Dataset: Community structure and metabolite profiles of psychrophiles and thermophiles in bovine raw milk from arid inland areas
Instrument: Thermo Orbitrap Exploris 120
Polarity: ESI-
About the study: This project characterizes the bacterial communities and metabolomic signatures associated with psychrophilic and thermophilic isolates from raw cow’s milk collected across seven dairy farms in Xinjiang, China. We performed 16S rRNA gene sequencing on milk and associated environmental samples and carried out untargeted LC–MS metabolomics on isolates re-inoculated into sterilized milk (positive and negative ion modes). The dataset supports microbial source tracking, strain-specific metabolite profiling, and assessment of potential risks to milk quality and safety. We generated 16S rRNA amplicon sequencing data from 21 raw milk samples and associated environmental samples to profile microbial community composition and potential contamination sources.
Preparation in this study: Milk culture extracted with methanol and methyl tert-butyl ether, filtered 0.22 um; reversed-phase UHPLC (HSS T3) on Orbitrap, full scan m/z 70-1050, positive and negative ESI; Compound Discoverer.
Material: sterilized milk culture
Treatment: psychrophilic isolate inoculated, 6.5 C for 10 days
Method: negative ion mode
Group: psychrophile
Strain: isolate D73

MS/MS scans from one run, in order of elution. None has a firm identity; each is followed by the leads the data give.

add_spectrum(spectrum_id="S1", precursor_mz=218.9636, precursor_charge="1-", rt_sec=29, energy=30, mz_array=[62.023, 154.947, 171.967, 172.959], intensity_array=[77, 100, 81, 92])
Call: Likely inorganic or metal-containing ion.

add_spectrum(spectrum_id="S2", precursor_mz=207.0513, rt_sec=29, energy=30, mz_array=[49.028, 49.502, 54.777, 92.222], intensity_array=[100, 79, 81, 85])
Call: Ion formula C7H11O7-; adduct and structure open. A better scan would help confirm this. Much of the strong signal is not assigned to this ion.

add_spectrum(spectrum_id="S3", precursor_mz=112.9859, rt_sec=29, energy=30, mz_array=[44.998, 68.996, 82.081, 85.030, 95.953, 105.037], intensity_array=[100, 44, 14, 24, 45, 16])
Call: Ion formula C2F3O2-; adduct and structure open. Much of the strong signal is not assigned to this ion.

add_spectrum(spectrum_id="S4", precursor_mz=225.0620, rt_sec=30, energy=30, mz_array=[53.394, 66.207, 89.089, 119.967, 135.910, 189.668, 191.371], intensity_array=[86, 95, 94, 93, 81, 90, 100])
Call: Ion formula C7H13O8-; adduct and structure open. A better scan would help confirm this. Much of the strong signal is not assigned to this ion.

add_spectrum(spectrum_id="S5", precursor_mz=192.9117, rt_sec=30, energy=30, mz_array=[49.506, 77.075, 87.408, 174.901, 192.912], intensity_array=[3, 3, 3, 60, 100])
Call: Likely inorganic or metal-containing ion. A better scan would help confirm this.

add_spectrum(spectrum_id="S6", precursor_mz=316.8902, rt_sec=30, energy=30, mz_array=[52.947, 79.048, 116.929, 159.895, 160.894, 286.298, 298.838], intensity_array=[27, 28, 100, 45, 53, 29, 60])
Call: Likely inorganic or metal-containing ion. A better scan would help confirm this. The spectrum may be mixed.

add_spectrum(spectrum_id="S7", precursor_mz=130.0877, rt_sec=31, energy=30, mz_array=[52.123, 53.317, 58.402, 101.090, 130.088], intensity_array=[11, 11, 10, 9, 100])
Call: Ion formula C6H12NO2-; adduct and structure open. A better scan would help confirm this.

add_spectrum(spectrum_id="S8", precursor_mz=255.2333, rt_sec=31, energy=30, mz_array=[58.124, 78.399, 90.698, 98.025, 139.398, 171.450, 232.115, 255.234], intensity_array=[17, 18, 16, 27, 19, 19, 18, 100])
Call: Best ion formula, uncertain: C16H31O2-. A better scan would help confirm this. Much of the strong signal is not assigned to this ion. The spectrum may be mixed.

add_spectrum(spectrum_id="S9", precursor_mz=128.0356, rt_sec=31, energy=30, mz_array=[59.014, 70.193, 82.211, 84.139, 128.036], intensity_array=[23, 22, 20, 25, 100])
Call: Ion formula C5H6NO3-; adduct and structure open. A better scan would help confirm this.

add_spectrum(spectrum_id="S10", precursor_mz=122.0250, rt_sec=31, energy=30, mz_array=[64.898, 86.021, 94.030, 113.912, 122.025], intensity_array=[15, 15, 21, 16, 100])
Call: Likely formula C6H5NO2 ([M-H]-, ion C6H4NO2-).

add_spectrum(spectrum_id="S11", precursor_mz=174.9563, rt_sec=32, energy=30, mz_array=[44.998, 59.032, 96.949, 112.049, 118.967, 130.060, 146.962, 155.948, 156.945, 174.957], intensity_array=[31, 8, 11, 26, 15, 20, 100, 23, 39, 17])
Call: Best ion formula, uncertain: CH5O6P2-. A better scan would help confirm this.

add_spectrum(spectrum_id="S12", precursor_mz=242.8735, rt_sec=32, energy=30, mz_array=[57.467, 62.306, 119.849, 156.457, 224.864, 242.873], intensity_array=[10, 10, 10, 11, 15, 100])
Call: Likely inorganic or metal-containing ion. A better scan would help confirm this.

add_spectrum(spectrum_id="S13", precursor_mz=201.0407, rt_sec=33, energy=30, mz_array=[68.524, 81.594, 111.009, 201.041], intensity_array=[18, 16, 72, 100], label=["", "", "C5H3O3- (C3H6O3 lost)", "C8H9O6- precursor"])
Call: Ion formula C8H9O6-; adduct and structure open. A better scan would help confirm this.
Candidates for C8H10O6 [M-H]-, with the chance of each: ethyl 5-(dioxiran-3-yl)-3,5-dioxopentanoate, CCOC(=O)CC(=O)CC(=O)C1OO1, p=0.06; Ethyl aconitate, CCOC(=O)C=C(CC(=O)O)C(=O)O, p=0.04; other, p=0.90

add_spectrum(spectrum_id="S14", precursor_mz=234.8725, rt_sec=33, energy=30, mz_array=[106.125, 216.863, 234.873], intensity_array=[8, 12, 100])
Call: Likely inorganic or metal-containing ion. A better scan would help confirm this.

add_spectrum(spectrum_id="S15", precursor_mz=169.0145, precursor_charge="1-", rt_sec=33, energy=30, mz_array=[63.258, 95.339, 113.590, 125.025, 153.685, 169.015], intensity_array=[2, 2, 2, 100, 3, 69], label=["", "", "", "C6H5O3- (CO2 lost)", "", "C7H5O5- precursor"])
Call: Ion formula C7H5O5-; adduct and structure open. A better scan would help confirm this.
